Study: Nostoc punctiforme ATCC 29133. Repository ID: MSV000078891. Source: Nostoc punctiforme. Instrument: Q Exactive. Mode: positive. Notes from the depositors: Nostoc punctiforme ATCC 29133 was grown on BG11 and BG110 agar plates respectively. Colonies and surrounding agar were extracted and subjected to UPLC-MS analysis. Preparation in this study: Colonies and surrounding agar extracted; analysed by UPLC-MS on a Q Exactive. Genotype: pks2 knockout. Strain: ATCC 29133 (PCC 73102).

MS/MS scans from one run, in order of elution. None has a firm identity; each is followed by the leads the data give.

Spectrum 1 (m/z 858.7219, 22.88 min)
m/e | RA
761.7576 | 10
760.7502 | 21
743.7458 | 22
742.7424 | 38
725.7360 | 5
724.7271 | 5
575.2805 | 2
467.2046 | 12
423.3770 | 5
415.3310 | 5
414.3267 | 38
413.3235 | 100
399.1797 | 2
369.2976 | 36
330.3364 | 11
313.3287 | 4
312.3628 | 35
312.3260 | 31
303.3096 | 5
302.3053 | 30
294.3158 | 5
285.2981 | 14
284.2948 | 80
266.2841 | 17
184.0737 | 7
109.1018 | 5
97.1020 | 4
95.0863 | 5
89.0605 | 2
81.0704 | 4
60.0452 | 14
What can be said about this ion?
Small ions: 109.1018 C8H13+, 60.0452 C2H6NO+. No formula scored well. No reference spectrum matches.

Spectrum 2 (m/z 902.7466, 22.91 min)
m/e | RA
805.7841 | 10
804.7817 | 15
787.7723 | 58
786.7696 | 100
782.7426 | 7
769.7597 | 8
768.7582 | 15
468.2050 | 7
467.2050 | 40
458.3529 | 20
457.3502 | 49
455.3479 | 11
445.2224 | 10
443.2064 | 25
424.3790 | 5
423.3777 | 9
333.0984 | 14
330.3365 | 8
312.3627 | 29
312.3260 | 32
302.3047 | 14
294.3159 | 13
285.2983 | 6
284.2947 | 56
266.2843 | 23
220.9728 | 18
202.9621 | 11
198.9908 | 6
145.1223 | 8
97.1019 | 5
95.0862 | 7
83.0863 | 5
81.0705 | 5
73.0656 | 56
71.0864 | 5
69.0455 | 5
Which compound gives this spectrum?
Small ions: 97.1019 C7H13+, 95.0862 C7H11+, 83.0863 C6H11+, 81.0705 C6H9+, 73.0656 C4H9O+, 71.0864 C5H11+, 69.0455 C3H5N2+. No formula scored well. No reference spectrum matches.

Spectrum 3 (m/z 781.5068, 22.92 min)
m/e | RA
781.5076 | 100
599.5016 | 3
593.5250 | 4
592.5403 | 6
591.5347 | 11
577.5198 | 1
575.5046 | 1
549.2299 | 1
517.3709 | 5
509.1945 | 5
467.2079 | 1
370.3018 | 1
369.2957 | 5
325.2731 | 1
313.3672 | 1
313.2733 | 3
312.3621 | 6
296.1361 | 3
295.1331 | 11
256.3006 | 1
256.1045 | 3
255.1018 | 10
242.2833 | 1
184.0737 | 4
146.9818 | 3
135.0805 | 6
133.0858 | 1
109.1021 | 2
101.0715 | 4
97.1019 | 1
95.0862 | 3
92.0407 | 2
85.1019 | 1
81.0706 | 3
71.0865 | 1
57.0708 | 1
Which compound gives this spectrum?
Small ions: 109.1021 C8H13+, 101.0715 C4H9N2O+, 97.1019 C7H13+, 95.0862 C7H11+, 85.1019 C6H13+, 81.0706 C6H9+. No formula scored well. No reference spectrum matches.

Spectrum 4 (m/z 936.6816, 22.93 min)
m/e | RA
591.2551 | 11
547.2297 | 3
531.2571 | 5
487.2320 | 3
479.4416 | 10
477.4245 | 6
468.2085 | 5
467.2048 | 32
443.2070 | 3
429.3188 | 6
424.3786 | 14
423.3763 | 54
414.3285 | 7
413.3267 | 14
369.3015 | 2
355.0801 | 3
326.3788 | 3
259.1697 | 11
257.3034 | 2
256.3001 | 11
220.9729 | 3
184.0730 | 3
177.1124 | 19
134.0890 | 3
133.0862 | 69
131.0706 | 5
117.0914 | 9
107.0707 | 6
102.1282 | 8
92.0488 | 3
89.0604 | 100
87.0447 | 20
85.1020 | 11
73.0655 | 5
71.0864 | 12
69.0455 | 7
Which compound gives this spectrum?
Small ions: 133.0862 C6H13O3+, 131.0706 C6H11O3+, 117.0914 C6H13O2+, 107.0707 C4H11O3+, 102.1282 C6H16N+, 89.0604 C4H9O2+, 87.0447 C4H7O2+, 85.1020 C6H13+, 73.0655 C4H9O+, 71.0864 C5H11+, 69.0455 C3H5N2+. No formula scored well. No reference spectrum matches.

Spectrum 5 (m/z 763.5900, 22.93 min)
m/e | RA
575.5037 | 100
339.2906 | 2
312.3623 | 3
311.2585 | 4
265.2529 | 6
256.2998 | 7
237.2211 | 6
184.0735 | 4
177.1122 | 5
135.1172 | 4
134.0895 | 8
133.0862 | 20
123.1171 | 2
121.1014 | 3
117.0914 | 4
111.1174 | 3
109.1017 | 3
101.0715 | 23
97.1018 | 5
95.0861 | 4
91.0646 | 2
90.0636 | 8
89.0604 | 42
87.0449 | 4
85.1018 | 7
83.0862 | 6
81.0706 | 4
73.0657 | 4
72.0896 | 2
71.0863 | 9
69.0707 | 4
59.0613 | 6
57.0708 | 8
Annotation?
Small ions: 133.0862 C6H13O3+, 101.0715 C4H9N2O+, 97.1018 C7H13+, 89.0604 C4H9O2+, 85.1018 C6H13+, 83.0862 C6H11+, 71.0863 C5H11+, 59.0613 C2H7N2+, 57.0708 C4H9+. No formula scored well. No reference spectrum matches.

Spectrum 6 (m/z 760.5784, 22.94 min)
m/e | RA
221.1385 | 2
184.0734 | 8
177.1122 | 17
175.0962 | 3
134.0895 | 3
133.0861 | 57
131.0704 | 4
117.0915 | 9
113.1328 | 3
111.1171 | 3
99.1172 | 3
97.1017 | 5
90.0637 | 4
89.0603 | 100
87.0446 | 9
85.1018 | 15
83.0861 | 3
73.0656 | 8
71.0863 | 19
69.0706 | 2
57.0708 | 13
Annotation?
Small ions: 133.0861 C6H13O3+, 117.0915 C6H13O2+, 89.0603 C4H9O2+, 87.0446 C4H7O2+, 85.1018 C6H13+, 73.0656 C4H9O+, 71.0863 C5H11+, 57.0708 C4H9+. No formula scored well. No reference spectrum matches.

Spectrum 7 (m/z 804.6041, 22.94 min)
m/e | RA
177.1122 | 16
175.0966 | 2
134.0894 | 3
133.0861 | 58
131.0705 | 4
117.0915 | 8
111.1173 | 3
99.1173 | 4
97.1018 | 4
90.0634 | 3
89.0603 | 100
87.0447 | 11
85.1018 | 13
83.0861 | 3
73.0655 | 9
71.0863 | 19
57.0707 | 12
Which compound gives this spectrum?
Small ions: 133.0861 C6H13O3+, 117.0915 C6H13O2+, 89.0603 C4H9O2+, 87.0447 C4H7O2+, 85.1018 C6H13+, 73.0655 C4H9O+, 71.0863 C5H11+, 57.0707 C4H9+. No formula scored well. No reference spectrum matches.

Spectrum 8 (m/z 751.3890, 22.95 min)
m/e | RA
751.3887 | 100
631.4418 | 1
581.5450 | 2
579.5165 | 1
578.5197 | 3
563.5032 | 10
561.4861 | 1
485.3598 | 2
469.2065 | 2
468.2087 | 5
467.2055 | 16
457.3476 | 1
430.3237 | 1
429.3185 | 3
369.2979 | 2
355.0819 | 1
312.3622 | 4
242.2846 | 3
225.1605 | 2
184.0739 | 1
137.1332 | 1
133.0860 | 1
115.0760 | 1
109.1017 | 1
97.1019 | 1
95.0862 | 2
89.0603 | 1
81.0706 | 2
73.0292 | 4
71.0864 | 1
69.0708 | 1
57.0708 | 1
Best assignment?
Small ions: 109.1017 C8H13+, 95.0862 C7H11+, 81.0706 C6H9+, 73.0292 C3H5O2+. No formula scored well. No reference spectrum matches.
